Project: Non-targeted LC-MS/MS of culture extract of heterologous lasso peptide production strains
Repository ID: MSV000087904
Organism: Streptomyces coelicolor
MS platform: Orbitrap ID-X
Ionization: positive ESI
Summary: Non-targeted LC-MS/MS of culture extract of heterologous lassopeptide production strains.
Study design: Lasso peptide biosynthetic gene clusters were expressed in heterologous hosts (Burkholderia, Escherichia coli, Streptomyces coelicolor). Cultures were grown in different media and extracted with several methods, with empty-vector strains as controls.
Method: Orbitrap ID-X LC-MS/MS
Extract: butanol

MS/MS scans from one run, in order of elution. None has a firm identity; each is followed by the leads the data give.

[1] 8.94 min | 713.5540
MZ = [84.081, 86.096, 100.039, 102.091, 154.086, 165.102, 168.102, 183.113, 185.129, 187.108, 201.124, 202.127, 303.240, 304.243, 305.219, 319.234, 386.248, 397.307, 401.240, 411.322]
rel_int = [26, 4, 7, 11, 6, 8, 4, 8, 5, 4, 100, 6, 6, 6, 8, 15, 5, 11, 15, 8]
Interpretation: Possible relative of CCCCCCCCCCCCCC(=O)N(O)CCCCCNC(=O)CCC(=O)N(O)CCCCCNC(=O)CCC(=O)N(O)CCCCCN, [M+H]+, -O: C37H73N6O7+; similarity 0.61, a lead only. Formula candidates: C37H73N6O7+ (score 0.72, explains 93%). If right, neutral C37H72N6O7, [M+H]+. If C37H73N6O7+: fragment formulas: 411.322 C23H43N2O4+, 401.240 C18H33N4O6+, 397.307 C22H41N2O4+, 386.248 C27H32NO+, 319.234 C14H31N4O4+, 305.219 C13H29N4O4+, 303.240 C14H31N4O3+, 201.124 C9H17N2O3+, 187.108 C8H15N2O3+, 185.129 C9H17N2O2+, 183.113 C9H15N2O2+, 168.102 C9H14NO2+, 165.102 C9H13N2O+, 154.086 C8H12NO2+, 102.091 C5H12NO+, 100.039 C4H6NO2+, 84.081 C5H10N+.

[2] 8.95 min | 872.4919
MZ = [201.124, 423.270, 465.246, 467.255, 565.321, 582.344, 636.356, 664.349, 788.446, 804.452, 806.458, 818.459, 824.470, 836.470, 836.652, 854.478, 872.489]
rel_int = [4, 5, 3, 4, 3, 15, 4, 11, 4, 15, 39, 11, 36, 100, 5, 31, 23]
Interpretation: Mass differences fit H2O to 854.478, 2 H2O to 836.470, 3 H2O to 818.459.

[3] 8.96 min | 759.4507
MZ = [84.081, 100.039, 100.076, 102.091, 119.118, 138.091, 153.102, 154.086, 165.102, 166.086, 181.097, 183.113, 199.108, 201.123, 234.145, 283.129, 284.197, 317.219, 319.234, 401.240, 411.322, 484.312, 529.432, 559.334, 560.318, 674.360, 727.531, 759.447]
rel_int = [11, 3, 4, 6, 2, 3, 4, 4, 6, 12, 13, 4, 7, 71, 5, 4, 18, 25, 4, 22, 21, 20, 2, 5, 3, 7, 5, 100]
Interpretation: Formula candidates: C35H63N6O12+ (score 0.09, explains 97%). Fragments with one fitting formula: 165.102 C9H13N2O+, 154.086 C8H12NO2+, 153.102 C8H13N2O+, 102.091 C5H12NO+, 100.076 C5H10NO+, 84.081 C5H10N+. Commonly read as 84.081 (lysine or pipecolate immonium), though other structures fit.

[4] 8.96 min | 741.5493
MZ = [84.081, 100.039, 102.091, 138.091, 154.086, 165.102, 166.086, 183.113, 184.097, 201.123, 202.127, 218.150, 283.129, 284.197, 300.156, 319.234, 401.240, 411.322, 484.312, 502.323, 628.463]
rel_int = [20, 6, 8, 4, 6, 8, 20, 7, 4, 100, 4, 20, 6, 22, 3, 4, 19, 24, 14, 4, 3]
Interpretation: Formula candidates: C38H73N6O8+ (score 0.13, explains 97%). Fragments with one fitting formula: 165.102 C9H13N2O+, 154.086 C8H12NO2+, 102.091 C5H12NO+, 100.039 C4H6NO2+, 84.081 C5H10N+. Commonly read as 84.081 (lysine or pipecolate immonium), though other structures fit.

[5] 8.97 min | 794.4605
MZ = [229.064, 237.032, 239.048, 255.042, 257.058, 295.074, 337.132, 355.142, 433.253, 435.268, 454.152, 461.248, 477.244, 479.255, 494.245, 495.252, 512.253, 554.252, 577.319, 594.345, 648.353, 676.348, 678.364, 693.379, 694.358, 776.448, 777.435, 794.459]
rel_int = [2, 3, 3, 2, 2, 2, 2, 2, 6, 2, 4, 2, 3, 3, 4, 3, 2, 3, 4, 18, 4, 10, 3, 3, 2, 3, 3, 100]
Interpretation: Mass differences fit NH3 to 777.435, H2O to 776.448.

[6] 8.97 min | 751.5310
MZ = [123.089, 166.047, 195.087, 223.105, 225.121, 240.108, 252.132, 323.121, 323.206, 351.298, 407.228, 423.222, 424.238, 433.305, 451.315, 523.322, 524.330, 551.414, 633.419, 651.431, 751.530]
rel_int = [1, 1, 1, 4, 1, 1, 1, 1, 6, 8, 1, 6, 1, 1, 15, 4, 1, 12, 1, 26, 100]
annotation = ["C5H12N2Na+", "", "", "C9H16N2NaO3+", "C9H18N2NaO3+", "", "", "", "", "C19H40N2NaO2+", "", "C18H32N4NaO6+", "", "", "", "C23H44N6NaO6+", "", "", "", "C32H60N4NaO8+", "C37H72N6NaO8+ precursor"]
Interpretation: Likely formula C37H72N6O8 ([M+Na]+, ion C37H72N6NaO8+). Another ion of the same compound would help confirm this.

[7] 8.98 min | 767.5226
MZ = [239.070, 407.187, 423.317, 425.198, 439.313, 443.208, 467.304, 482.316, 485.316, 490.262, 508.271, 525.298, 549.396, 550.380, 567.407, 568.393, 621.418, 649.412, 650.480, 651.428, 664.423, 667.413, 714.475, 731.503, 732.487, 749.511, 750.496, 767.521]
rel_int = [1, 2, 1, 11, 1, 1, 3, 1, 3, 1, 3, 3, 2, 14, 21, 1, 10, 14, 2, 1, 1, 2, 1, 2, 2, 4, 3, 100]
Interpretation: Mass differences fit NH3 to 750.496, H2O to 749.511.

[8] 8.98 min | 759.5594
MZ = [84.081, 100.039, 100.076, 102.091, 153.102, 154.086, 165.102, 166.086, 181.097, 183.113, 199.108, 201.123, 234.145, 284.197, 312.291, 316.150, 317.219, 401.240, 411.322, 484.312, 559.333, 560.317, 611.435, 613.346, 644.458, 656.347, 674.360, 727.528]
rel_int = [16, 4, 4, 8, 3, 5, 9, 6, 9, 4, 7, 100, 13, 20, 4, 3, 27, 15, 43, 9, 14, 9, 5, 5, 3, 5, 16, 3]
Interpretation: Formula candidates: C38H75N6O9+ (score 0.12, explains 89%). Fragments with one fitting formula: 165.102 C9H13N2O+, 102.091 C5H12NO+, 84.081 C5H10N+. Commonly read as 84.081 (lysine or pipecolate immonium), though other structures fit.

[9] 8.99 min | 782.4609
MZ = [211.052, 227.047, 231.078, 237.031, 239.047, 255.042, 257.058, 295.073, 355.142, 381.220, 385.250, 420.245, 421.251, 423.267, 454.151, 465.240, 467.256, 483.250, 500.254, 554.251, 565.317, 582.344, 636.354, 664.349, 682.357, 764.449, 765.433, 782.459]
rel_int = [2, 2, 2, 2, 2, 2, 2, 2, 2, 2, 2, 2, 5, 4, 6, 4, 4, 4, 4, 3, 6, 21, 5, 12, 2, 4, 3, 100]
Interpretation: Mass differences fit NH3 to 765.433, H2O to 764.449.

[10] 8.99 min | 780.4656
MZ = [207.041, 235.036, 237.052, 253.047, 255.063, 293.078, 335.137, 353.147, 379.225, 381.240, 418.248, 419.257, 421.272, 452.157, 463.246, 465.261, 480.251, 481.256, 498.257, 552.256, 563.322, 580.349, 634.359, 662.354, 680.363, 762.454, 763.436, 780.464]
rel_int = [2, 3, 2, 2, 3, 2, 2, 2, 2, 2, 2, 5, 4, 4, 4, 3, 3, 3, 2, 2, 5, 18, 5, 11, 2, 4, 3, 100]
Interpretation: Mass differences fit NH3 to 763.436, H2O to 762.454.

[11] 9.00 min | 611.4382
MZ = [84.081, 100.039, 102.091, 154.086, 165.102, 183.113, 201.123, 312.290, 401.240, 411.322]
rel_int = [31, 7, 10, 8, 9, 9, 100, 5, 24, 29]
annotation = ["C5H10N+", "C4H6NO2+", "C5H12NO+", "C8H12NO2+", "C9H13N2O+", "C9H15N2O2+", "C9H17N2O3+", "C19H38NO2+", "C18H33N4O6+", "C23H43N2O4+"]
Interpretation: Tentative composition C32H59N4O7+.
Chance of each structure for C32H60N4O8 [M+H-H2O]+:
- CC(C)CCCCCCCCCCC(=O)N(O)CCCCCNC(=O)CCC(=O)N(O)CCCCCNC(=O)CCC(=O)O 30%
- something else 70%

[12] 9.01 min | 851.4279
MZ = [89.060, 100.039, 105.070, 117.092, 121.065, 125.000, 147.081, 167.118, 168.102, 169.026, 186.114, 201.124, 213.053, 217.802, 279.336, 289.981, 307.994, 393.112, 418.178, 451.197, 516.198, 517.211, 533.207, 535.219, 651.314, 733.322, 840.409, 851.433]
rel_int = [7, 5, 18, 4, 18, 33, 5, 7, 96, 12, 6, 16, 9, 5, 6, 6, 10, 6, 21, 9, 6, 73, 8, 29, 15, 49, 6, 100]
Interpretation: Fragments with one fitting formula: 167.118 C9H15N2O+, 121.065 C8H9O+, 105.070 C8H9+, 89.060 C4H9O2+.

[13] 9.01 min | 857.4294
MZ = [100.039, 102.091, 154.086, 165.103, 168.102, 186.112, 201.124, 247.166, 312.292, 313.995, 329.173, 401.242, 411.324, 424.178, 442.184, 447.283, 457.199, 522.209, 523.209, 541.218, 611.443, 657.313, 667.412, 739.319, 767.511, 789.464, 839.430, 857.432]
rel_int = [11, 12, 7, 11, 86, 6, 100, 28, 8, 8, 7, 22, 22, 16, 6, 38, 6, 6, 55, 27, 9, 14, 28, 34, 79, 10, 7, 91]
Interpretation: Fragments with one fitting formula: 165.103 C9H13N2O+, 154.086 C8H12NO2+, 102.091 C5H12NO+, 100.039 C4H6NO2+.

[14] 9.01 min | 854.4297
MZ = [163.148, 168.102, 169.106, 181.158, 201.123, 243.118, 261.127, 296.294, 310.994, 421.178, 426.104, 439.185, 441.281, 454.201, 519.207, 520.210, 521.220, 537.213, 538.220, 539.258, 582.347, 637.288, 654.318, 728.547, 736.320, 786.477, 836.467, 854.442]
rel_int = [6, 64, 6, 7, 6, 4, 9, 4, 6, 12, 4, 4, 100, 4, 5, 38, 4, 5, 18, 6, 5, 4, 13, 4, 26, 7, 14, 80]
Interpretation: Fragments with one fitting formula: 168.102 C9H14NO2+, 163.148 C12H19+.

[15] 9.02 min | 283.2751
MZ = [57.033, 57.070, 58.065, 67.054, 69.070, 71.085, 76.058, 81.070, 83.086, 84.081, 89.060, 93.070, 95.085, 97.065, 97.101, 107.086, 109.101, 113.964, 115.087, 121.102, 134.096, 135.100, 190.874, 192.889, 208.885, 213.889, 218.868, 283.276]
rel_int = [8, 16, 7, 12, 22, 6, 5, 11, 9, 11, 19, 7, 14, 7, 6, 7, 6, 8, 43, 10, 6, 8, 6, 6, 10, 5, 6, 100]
annotation = ["C3H5O+", "C4H9+", "C3H8N+", "C5H7+", "C5H9+", "C5H11+", "", "C6H9+", "C6H11+", "C5H10N+", "", "C7H9+", "C7H11+", "C6H9O+", "C7H13+", "C8H11+", "C8H13+", "", "C5H11N2O+", "C9H13+", "C9H12N+", "", "", "", "", "", "", "C17H35N2O+ precursor"]
Interpretation: Tentative composition C17H35N2O+.
Chance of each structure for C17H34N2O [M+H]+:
- [(Z)-hexadec-7-enyl]urea, CCCCCCCCC=CCCCCCCNC(N)=O 14%
- heptadec-9-enehydrazide, CCCCCCCC=CCCCCCCCC(=O)NN 4%
- something else 82%

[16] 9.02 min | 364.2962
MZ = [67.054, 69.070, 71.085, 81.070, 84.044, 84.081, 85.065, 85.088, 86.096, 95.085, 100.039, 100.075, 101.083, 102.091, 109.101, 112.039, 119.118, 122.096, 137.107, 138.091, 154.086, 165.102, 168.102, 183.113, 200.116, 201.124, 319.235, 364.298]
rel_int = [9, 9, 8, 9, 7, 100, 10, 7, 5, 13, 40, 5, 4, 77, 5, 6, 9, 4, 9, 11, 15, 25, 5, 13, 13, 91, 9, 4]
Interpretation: Fragments with one fitting formula: 165.102 C9H13N2O+, 154.086 C8H12NO2+, 138.091 C8H12NO+, 137.107 C8H13N2+, 119.118 C5H15N2O+, 112.039 C5H6NO2+, 102.091 C5H12NO+, 100.039 C4H6NO2+, 95.085 C7H11+, 85.065 C5H9O+, 84.081 C5H10N+, 84.044 C4H6NO+, 81.070 C6H9+, 71.085 C5H11+, 69.070 C5H9+, 67.054 C5H7+. Commonly read as 84.081 (lysine or pipecolate immonium), though other structures fit.

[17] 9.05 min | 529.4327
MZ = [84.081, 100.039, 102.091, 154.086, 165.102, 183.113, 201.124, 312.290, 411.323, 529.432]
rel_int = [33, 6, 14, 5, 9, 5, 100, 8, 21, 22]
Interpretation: Formula candidates: C28H57N4O5+ (score 0.68, explains 100%). If right, neutral C28H56N4O5, [M+H]+. If C28H57N4O5+: assigned ions: 411.323 C23H43N2O4+, 312.290 C19H38NO2+, 201.124 C9H17N2O3+, 183.113 C9H15N2O2+, 165.102 C9H13N2O+, 154.086 C8H12NO2+, 102.091 C5H12NO+, 100.039 C4H6NO2+, 84.081 C5H10N+.

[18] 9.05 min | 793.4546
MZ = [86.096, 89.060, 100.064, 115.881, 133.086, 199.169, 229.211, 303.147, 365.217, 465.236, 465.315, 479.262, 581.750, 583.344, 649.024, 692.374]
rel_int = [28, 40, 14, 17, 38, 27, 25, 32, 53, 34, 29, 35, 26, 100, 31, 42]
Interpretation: Fragments with one fitting formula: 133.086 C6H13O3+, 89.060 C4H9O2+, 86.096 C5H12N+. Commonly read as 133.086 (polyethylene glycol unit), 89.060 (polyethylene glycol unit), 86.096 (leucine or isoleucine immonium), though other structures fit.

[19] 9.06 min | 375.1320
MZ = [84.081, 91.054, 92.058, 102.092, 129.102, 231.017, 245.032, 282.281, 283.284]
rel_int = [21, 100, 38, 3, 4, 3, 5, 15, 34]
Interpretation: Fragments with one fitting formula: 91.054 C7H7+, 84.081 C5H10N+. Commonly read as 91.054 (benzyl or tropylium), 84.081 (lysine or pipecolate immonium), though other structures fit.
